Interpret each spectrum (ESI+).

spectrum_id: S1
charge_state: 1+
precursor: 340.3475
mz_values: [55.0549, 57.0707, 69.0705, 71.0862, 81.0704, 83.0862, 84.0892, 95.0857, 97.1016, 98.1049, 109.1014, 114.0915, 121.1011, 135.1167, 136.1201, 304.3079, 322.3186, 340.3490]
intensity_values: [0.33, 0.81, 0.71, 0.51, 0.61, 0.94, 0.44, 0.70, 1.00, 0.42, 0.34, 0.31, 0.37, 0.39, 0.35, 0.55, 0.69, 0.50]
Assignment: By mass alone: 135.1167 C10H15+, 121.1011 C9H13+, 114.0915 C6H12NO+, 109.1014 C8H13+, 97.1016 C7H13+, 95.0857 C7H11+, 83.0862 C6H11+, 81.0704 C6H9+, 71.0862 C5H11+, 69.0705 C5H9+, 55.0549 C4H7+. It comes off at 542 s.

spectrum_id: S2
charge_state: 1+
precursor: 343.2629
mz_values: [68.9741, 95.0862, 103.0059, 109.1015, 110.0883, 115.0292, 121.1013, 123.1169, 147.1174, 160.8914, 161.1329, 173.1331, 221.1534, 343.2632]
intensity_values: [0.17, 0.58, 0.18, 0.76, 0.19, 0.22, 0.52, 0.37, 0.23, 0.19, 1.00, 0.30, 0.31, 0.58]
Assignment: Best ion formula, uncertain: C23H35O2+. (p = 0.74). It comes off at 385 s.
Assigned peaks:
95.0862 = C7H11+
109.1015 = C8H13+
121.1013 = C9H13+
123.1169 = C9H15+
147.1174 = C11H15+
161.1329 = C12H17+
173.1331 = C13H17+
221.1534 = C14H21O2+
343.2632 = precursor

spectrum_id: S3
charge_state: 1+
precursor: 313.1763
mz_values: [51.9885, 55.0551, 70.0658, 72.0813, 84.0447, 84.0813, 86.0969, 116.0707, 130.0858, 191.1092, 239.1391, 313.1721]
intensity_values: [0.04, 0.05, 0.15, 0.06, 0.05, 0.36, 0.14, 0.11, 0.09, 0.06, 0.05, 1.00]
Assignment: By mass alone: 116.0707 C5H10NO2+, 86.0969 C5H12N+, 84.0813 C5H10N+, 84.0447 C4H6NO+, 72.0813 C4H10N+, 70.0658 C4H8N+. Candidate ion formulas, none certain: C15H25N2O5+ (71% of fragment height). It comes off at 121 s.

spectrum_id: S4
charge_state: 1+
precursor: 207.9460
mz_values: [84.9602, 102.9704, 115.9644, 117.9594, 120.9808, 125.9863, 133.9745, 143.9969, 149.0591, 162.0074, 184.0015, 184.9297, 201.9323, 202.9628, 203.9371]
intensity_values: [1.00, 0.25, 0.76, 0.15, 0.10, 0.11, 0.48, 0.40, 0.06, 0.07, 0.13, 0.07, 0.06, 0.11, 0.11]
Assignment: Likely inorganic or metal-containing ion. (p = 0.80). It comes off at 724 s.

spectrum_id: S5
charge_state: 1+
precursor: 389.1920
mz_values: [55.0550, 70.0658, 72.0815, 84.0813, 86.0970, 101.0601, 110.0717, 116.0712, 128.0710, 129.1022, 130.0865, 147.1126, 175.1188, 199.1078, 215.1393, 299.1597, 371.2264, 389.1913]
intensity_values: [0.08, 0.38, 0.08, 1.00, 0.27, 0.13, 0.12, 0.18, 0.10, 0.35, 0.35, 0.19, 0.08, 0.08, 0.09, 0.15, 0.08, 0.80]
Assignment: By mass alone: 147.1126 C6H15N2O2+, 130.0865 C6H12NO2+, 129.1022 C6H13N2O+, 128.0710 C6H10NO2+, 116.0712 C5H10NO2+, 110.0717 C5H8N3+, 101.0601 C5H9O2+, 86.0970 C5H12N+, 84.0813 C5H10N+, 72.0815 C4H10N+, 70.0658 C4H8N+. Candidate ion formulas, none certain: C17H29N2O8+ (79% of fragment height). It comes off at 21 s.

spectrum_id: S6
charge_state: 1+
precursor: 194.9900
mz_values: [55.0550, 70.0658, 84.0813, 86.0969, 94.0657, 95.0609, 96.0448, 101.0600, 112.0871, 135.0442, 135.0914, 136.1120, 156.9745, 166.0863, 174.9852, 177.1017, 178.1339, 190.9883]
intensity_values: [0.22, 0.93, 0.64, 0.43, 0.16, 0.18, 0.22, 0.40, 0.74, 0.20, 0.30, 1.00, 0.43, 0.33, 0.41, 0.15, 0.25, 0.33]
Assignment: Precursor loses HF to 174.9852. It comes off at 15 s.

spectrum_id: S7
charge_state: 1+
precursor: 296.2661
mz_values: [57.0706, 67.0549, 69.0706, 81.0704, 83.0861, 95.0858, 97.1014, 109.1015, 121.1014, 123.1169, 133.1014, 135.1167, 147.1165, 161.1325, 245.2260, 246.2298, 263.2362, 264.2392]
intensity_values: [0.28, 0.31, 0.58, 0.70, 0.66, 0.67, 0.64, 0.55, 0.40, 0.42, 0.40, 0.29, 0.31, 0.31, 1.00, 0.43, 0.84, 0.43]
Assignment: Likely the lipid FA 18:2 methyl ester (C19H34O2, [M+H]+). What was isolated is the M+1 isotope of that ion. (p = 0.78). It comes off at 530 s.

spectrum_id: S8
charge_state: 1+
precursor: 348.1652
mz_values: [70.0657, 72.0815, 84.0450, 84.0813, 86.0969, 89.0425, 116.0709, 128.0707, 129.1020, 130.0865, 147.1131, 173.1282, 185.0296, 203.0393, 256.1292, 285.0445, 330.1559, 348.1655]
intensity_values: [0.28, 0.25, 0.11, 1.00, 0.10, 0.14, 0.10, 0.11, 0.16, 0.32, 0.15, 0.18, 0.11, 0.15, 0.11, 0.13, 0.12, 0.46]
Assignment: Best ion formula, uncertain: C15H26NO8+. The call may need more than this one scan. (p = 0.54). It comes off at 21 s.
Assigned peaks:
185.0296 = C4H9O8+
330.1559 = C15H24NO7+
348.1655 = precursor

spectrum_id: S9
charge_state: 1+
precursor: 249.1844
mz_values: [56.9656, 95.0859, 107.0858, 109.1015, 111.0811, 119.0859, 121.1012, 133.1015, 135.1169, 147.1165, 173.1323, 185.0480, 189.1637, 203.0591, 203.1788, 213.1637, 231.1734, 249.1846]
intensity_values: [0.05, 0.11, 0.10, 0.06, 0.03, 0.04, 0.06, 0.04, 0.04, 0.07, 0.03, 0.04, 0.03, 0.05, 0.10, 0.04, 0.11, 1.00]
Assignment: Composition C16H25O2+; not identified further. (p = 0.99). It comes off at 347 s.
Assigned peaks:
95.0859 = C7H11+
107.0858 = C8H11+
109.1015 = C8H13+
111.0811 = C7H11O+
119.0859 = C9H11+
121.1012 = C9H13+
133.1015 = C10H13+
135.1169 = C10H15+
147.1165 = C11H15+
173.1323 = C13H17+
189.1637 = C14H21+
203.1788 = C15H23+
213.1637 = C16H21+
249.1846 = precursor

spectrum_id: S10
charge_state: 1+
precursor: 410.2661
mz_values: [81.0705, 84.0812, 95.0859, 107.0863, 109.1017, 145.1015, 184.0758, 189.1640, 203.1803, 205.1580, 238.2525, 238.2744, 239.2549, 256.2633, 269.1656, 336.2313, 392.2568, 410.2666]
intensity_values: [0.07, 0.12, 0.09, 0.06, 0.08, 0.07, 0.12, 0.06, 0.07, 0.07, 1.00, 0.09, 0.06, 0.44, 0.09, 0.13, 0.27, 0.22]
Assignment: Likely the lipid LPE O-14:1 (C19H40NO6P, [M+H]+). (p = 0.89). It comes off at 342 s.
Assigned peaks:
81.0705 = C6H9+
84.0812 = C5H10N+
95.0859 = C7H11+
107.0863 = C8H11+
109.1017 = C8H13+
145.1015 = C11H13+
189.1640 = C14H21+
203.1803 = C15H23+
205.1580 = C14H21O+
238.2525 = C16H32N+
256.2633 = C16H34NO+
336.2313 = C16H35NO4P+
392.2568 = C19H39NO5P+
410.2666 = precursor

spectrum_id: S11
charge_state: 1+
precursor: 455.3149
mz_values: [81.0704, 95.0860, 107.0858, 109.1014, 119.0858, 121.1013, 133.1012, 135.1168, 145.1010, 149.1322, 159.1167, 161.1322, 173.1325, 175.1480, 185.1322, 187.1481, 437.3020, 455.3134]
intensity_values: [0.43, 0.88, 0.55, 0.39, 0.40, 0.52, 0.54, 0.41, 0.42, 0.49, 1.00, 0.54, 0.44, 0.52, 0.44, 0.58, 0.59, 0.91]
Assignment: By mass alone: 173.1325 C13H17+, 161.1322 C12H17+, 159.1167 C12H15+, 149.1322 C11H17+, 145.1010 C11H13+, 135.1168 C10H15+, 133.1012 C10H13+, 121.1013 C9H13+, 119.0858 C9H11+, 109.1014 C8H13+, 107.0858 C8H11+, 95.0860 C7H11+, 81.0704 C6H9+. It comes off at 299 s.

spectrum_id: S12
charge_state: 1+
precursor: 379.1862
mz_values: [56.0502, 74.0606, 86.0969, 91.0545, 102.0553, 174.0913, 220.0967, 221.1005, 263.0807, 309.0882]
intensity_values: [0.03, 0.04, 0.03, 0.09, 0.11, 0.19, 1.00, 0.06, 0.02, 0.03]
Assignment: By mass alone: 102.0553 C4H8NO2+, 91.0545 C7H7+. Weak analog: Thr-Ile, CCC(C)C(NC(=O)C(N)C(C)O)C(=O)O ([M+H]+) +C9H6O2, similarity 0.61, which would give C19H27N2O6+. It comes off at 264 s.

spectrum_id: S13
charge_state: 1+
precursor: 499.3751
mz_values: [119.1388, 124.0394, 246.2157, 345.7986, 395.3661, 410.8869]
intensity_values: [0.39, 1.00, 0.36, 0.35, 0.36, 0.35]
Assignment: Best ion formula, uncertain: C30H52NaO4+. It comes off at 355 s.

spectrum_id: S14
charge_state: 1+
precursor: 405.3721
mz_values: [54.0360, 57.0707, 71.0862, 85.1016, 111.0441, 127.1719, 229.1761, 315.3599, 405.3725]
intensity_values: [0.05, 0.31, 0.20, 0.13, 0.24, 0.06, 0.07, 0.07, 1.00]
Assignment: Tentatively 5-henicosylbenzene-1,3-diol, CCCCCCCCCCCCCCCCCCCCCc1cc(O)cc(O)c1 or a related isomer (C27H48O2, [M+H]+). Class: Phenols. (p = 0.59). It comes off at 532 s.
Assigned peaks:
57.0707 = C4H9+
71.0862 = C5H11+
85.1016 = C6H13+
111.0441 = C6H7O2+
405.3725 = precursor
Ranked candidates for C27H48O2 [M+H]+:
5-henicosylbenzene-1,3-diol, CCCCCCCCCCCCCCCCCCCCCc1cc(O)cc(O)c1, p=59%
4-henicosoxyphenol, CCCCCCCCCCCCCCCCCCCCCOc1ccc(O)cc1, p=3%
none of these, p=38%

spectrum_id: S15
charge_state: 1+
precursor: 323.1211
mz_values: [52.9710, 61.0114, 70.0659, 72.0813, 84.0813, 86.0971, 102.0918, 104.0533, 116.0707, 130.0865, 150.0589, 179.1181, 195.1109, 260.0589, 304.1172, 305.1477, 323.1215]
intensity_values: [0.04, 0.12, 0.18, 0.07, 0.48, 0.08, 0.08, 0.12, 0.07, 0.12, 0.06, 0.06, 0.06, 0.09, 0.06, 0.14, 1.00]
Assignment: Best ion formula, uncertain: C13H20N2NaO6+. This ion alone may not settle the call. (p = 0.57). It comes off at 45 s.
Assigned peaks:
70.0659 = C4H8N+
72.0813 = C4H10N+
84.0813 = C5H10N+
86.0971 = C5H12N+
102.0918 = C5H12NO+
116.0707 = C5H10NO2+
130.0865 = C6H12NO2+
179.1181 = C10H15N2O+
195.1109 = C8H16N2NaO2+
323.1215 = precursor

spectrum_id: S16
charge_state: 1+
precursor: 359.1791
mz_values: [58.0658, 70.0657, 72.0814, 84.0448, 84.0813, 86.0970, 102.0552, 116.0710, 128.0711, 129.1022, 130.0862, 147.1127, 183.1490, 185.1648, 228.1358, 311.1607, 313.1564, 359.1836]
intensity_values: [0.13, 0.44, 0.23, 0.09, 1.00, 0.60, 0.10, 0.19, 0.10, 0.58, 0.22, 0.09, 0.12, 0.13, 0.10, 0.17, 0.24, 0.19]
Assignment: By mass alone: 147.1127 C6H15N2O2+, 130.0862 C6H12NO2+, 129.1022 C6H13N2O+, 128.0711 C6H10NO2+, 116.0710 C5H10NO2+, 102.0552 C4H8NO2+, 86.0970 C5H12N+, 84.0813 C5H10N+, 84.0448 C4H6NO+, 72.0814 C4H10N+, 70.0657 C4H8N+, 58.0658 C3H8N+. It comes off at 37 s.

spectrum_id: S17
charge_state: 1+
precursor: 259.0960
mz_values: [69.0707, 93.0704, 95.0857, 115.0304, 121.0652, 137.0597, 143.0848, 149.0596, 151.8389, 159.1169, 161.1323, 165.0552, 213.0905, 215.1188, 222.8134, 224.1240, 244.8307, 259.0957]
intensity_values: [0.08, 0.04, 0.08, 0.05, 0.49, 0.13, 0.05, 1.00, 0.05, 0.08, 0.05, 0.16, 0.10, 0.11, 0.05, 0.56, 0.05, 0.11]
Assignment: Likely O-Desmethylangolensin, CC(C(=O)c1ccc(O)cc1O)c1ccc(O)cc1 (C15H14O4, [M+H]+). Class: Stilbenes. (p = 0.89). It comes off at 267 s.
Assigned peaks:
69.0707 = C5H9+
93.0704 = C7H9+
95.0857 = C7H11+
121.0652 = C8H9O+
137.0597 = C8H9O2+
143.0848 = C11H11+
149.0596 = C9H9O2+
159.1169 = C12H15+
165.0552 = C9H9O3+
213.0905 = C14H13O2+
259.0957 = precursor
Ranked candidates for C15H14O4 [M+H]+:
O-Desmethylangolensin, CC(C(=O)c1ccc(O)cc1O)c1ccc(O)cc1, p=89%
none of these, p=11%

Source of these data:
Sample origin: Rattus norvegicus
Mass spectrometer: Q Exactive
Study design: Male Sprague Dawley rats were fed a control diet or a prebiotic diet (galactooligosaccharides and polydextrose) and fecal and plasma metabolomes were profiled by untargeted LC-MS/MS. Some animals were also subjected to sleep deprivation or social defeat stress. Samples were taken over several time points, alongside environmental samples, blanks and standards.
Time: time point 1
Treatment: prebiotic diet (GOS and polydextrose)
Latitude and longitude as deposited: 42.06 N, 87.67 W
Extract: methanol-water methanol-water (1:1)
Material: feces
Strain: Sprague Dawley
Method: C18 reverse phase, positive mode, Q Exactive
Title: ONR Primary - Stool and Plasma
MassIVE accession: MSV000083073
